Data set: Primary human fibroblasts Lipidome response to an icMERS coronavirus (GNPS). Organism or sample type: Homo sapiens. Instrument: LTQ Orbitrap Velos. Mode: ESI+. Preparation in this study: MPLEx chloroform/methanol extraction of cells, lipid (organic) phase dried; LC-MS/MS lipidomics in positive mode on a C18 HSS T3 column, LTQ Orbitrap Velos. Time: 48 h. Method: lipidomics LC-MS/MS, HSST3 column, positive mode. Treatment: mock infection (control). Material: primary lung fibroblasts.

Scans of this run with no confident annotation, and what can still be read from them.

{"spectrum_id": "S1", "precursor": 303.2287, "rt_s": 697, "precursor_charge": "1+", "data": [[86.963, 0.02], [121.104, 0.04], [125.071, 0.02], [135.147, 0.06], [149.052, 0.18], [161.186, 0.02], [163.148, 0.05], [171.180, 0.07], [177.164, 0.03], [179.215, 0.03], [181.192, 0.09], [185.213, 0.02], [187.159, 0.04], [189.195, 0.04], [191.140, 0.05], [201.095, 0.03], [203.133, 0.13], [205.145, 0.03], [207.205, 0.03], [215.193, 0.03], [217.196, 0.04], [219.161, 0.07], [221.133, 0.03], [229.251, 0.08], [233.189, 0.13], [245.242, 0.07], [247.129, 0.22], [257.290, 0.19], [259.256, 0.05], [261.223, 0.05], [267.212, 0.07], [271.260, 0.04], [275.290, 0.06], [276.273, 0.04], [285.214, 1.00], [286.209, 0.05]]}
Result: Tentative composition C18H32NaO2+.

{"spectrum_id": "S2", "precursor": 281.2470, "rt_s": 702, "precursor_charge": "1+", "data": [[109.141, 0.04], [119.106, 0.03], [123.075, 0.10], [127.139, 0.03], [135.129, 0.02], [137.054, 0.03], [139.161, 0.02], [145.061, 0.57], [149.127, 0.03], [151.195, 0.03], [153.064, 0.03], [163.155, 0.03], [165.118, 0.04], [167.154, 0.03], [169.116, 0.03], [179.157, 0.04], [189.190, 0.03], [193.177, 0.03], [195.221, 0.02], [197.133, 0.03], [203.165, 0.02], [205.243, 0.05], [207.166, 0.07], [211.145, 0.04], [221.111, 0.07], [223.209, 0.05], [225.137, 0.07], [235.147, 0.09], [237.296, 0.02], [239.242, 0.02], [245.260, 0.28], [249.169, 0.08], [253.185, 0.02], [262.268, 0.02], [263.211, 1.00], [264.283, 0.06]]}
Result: Ion formula C18H33O2+; adduct and structure open. This scan alone may not settle the call. Much of the strong signal is not assigned to this ion.

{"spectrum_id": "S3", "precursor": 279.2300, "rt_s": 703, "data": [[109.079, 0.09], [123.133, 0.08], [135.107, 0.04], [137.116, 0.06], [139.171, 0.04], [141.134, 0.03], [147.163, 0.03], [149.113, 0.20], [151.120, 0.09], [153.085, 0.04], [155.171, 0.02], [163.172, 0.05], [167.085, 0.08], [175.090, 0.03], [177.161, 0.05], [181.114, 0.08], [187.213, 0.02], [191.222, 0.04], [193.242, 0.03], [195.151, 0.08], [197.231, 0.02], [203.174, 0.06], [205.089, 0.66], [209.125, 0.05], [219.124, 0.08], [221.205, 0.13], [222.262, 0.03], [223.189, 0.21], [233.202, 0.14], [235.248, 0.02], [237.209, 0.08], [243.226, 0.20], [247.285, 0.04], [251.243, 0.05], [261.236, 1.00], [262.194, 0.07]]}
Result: Ion formula C18H31O2+; adduct and structure open. This scan alone may not settle the call. Much of the strong signal is not assigned to this ion.

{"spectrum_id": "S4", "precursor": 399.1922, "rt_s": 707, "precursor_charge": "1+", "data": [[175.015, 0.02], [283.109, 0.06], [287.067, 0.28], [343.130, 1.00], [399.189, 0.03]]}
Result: Precursor loses C4H8 to 343.130. Candidate ion formulas, none certain: C25H28NaO3+ (score 0.10, explains 92%). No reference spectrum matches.

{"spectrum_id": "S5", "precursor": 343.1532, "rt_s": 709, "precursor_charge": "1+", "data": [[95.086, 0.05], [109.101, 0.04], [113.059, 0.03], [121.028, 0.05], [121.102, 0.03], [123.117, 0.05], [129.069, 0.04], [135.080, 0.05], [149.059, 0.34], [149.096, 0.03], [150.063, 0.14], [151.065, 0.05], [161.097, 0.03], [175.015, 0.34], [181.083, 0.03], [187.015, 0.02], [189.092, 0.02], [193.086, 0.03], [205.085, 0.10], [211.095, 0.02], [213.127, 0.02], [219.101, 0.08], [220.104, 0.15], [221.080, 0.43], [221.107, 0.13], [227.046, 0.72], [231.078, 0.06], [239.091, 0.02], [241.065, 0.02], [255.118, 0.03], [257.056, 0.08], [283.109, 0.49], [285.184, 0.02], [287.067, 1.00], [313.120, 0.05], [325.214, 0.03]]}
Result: Probably not a sample metabolite as such: calcium adduct ion, CaC14H27N2O5+. Confidence 0.51.

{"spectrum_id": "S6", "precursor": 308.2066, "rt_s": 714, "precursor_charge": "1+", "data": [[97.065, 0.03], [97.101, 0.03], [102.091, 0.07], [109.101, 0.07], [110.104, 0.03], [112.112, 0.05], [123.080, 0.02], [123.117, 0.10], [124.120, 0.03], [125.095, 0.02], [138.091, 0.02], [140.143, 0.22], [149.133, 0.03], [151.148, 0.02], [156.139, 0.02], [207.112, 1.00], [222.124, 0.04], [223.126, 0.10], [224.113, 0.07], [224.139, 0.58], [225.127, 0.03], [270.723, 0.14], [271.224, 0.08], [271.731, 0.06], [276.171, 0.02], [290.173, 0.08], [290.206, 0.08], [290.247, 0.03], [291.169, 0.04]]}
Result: By mass alone: 140.143 C9H18N+, 112.112 C7H14N+. No formula scored well. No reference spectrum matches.

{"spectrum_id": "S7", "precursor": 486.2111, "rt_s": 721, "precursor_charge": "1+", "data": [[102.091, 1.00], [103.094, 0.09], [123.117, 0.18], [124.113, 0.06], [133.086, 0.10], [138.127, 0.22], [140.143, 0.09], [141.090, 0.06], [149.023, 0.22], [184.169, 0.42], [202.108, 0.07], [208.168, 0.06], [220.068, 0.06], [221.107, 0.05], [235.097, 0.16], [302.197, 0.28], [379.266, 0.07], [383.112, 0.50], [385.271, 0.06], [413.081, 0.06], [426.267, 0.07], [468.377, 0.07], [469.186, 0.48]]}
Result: Tentative composition C26H32NO8+. Confidence 0.59.
Peak assignments: 469.186 C26H29O8+ (NH3 lost); 383.112 C21H19O7+; 235.097 C13H15O4+; 208.168 C13H22NO+; 202.108 C9H16NO4+; 184.169 C11H22NO+; 149.023 C8H5O3+; 141.090 C8H13O2+; 133.086 C6H13O3+; 123.117 C9H15+

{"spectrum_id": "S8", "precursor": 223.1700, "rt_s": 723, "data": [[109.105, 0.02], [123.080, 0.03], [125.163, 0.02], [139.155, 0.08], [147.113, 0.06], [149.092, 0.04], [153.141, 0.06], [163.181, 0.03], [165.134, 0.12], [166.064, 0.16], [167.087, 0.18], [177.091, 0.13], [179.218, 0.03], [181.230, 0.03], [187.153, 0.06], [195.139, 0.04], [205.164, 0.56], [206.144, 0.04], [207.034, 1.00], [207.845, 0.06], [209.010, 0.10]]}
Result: Reads as siloxane background ion. This scan alone may not settle the call. Confidence 0.93.

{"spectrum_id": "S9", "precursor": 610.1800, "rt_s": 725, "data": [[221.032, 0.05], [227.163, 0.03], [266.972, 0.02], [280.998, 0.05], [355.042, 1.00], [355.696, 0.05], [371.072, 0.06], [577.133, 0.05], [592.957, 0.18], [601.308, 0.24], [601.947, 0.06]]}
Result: Reads as siloxane background ion. This scan alone may not settle the call. Confidence 0.93.

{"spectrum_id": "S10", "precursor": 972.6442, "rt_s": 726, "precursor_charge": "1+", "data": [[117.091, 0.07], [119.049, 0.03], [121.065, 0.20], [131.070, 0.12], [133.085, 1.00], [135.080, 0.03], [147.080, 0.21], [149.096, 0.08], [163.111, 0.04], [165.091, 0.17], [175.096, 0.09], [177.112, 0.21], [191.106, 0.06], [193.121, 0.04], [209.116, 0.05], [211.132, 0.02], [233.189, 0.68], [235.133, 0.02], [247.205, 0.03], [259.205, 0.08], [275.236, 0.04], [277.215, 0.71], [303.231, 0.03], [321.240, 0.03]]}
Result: Likely formula C48H90O18 ([M+NH4]+, ion C48H94NO18+). Confidence 0.71.
Chance of each structure for C48H90O18 [M+NH4]+: CC(C)(C)CC(C)(C)c1ccc(OCCOCCOCCOCCOCCOCCOCCOCCOCCOCCOCCOCCOCCOCCOCCOCCOCCO)cc1, p=20%; CCCCCCCCc1ccc(OCCOCCOCCOCCOCCOCCOCCOCCOCCOCCOCCOCCOCCOCCOCCOCCOCCO)cc1, p=18%; something else, p=62%
Peak assignments: 277.215 C18H29O2+; 259.205 C18H27O+; 233.189 C16H25O+; 209.116 C12H17O3+; 191.106 C12H15O2+; 177.112 C8H17O4+; 175.096 C8H15O4+; 165.091 C10H13O2+; 163.111 C11H15O+; 149.096 C10H13O+; 147.080 C10H11O+; 133.085 C6H13O3+; 131.070 C6H11O3+; 121.065 C8H9O+; 117.091 C6H13O2+

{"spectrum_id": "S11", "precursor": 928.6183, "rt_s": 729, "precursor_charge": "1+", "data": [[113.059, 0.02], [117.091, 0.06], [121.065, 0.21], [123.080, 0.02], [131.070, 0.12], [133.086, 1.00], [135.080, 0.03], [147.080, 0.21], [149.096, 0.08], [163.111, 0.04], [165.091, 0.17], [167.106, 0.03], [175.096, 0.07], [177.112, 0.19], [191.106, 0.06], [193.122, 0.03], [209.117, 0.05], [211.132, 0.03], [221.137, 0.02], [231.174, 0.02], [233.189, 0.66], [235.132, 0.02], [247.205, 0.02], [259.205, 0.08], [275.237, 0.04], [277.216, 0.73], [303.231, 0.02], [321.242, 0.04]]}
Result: Tentatively CCCCCCCCc1ccc(OCCOCCOCCOCCOCCOCCOCCOCCOCCOCCOCCOCCOCCOCCOCCOCCO)cc1 or a related isomer (C46H86O17, [M+NH4]+). Confidence 0.50.
Chance of each structure for C46H86O17 [M+NH4]+: CC(C)(C)CC(C)(C)c1ccc(OCCOCCOCCOCCOCCOCCOCCOCCOCCOCCOCCOCCOCCOCCOCCOCCO)cc1, p=27%; CCCCCCCCc1ccc(OCCOCCOCCOCCOCCOCCOCCOCCOCCOCCOCCOCCOCCOCCOCCOCCO)cc1, p=13%; something else, p=60%
Peak assignments: 277.216 C18H29O2+; 259.205 C18H27O+; 233.189 C16H25O+; 209.117 C12H17O3+; 191.106 C12H15O2+; 177.112 C8H17O4+; 175.096 C8H15O4+; 165.091 C10H13O2+; 149.096 C10H13O+; 147.080 C10H11O+; 133.086 C6H13O3+; 131.070 C6H11O3+; 121.065 C8H9O+; 117.091 C6H13O2+

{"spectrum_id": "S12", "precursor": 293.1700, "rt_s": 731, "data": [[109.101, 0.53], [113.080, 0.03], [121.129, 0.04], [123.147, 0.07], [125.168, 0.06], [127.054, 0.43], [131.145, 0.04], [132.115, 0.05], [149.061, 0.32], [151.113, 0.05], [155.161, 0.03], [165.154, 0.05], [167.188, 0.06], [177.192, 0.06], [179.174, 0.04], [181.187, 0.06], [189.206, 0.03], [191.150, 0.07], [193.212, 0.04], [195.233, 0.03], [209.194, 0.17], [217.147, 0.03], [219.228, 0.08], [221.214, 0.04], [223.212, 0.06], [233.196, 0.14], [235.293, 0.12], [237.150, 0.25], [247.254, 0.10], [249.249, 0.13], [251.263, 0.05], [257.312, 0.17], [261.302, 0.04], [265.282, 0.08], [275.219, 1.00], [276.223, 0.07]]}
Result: By mass alone: 109.101 C8H13+. No formula scored well. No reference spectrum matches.

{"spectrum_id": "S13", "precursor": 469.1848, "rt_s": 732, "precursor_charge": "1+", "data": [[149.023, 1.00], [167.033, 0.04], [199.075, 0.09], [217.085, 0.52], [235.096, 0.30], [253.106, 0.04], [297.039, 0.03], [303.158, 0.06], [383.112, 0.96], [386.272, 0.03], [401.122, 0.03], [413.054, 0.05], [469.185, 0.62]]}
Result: Tentative composition C26H29O8+. Confidence 0.58.
Peak assignments: 469.185 C26H29O8+ (precursor); 383.112 C21H19O7+ (C5H10O lost); 303.158 C18H23O4+; 235.096 C13H15O4+; 217.085 C13H13O3+; 199.075 C13H11O2+; 149.023 C8H5O3+

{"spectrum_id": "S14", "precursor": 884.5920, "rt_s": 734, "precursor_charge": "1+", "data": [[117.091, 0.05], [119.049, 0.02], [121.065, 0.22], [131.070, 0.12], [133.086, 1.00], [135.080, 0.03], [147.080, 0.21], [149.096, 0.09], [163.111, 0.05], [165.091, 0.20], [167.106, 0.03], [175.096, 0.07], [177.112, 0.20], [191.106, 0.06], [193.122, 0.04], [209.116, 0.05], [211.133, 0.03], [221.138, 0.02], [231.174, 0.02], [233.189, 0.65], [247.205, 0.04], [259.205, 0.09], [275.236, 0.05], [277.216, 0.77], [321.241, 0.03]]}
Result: Likely formula C44H82O16 ([M+NH4]+, ion C44H86NO16+). Confidence 0.72.
Chance of each structure for C44H82O16 [M+NH4]+: CC(C)(C)CC(C)(C)c1ccc(OCCOCCOCCOCCOCCOCCOCCOCCOCCOCCOCCOCCOCCOCCOCCO)cc1, p=31%; CCCCCCCCc1ccc(OCCOCCOCCOCCOCCOCCOCCOCCOCCOCCOCCOCCOCCOCCOCCO)cc1, p=12%; something else, p=57%
Peak assignments: 277.216 C18H29O2+; 275.236 C19H31O+; 259.205 C18H27O+; 233.189 C16H25O+; 209.116 C12H17O3+; 193.122 C12H17O2+; 191.106 C12H15O2+; 177.112 C8H17O4+; 175.096 C8H15O4+; 165.091 C10H13O2+; 163.111 C11H15O+; 149.096 C10H13O+; 147.080 C10H11O+; 133.086 C6H13O3+; 131.070 C6H11O3+; 121.065 C8H9O+; 117.091 C6H13O2+

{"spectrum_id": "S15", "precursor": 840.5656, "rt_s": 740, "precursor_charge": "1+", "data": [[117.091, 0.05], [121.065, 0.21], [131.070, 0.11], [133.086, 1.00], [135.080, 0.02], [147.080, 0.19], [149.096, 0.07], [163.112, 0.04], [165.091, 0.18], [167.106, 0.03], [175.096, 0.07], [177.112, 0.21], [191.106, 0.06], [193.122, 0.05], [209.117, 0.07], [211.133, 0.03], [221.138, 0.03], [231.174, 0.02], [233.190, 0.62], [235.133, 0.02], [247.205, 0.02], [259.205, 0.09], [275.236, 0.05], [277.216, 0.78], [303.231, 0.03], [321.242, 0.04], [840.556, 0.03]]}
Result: Tentatively Triton X-100.14, CC(C)(C)CC(C)(C)c1ccc(OCCOCCOCCOCCOCCOCCOCCOCCOCCOCCOCCOCCOCCOCCO)cc1 or a related isomer (C42H78O15, [M+NH4]+). Confidence 0.51.
Chance of each structure for C42H78O15 [M+NH4]+: Triton X-100.14, CC(C)(C)CC(C)(C)c1ccc(OCCOCCOCCOCCOCCOCCOCCOCCOCCOCCOCCOCCOCCOCCO)cc1, p=35%; CCCCCCCCc1ccc(OCCOCCOCCOCCOCCOCCOCCOCCOCCOCCOCCOCCOCCOCCO)cc1, p=15%; something else, p=50%
Peak assignments: 840.556 C42H82NO15+ (precursor); 277.216 C18H29O2+; 275.236 C19H31O+; 259.205 C18H27O+; 233.190 C16H25O+; 209.117 C12H17O3+; 193.122 C12H17O2+; 191.106 C12H15O2+; 177.112 C8H17O4+; 175.096 C8H15O4+; 165.091 C10H13O2+; 149.096 C10H13O+; 147.080 C10H11O+; 133.086 C6H13O3+; 131.070 C6H11O3+; 121.065 C8H9O+; 117.091 C6H13O2+

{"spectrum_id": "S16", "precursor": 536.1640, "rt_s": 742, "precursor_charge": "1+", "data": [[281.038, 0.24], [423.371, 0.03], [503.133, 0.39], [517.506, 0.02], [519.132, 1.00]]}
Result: Reads as siloxane background ion. This scan alone may not settle the call. Confidence 0.93.
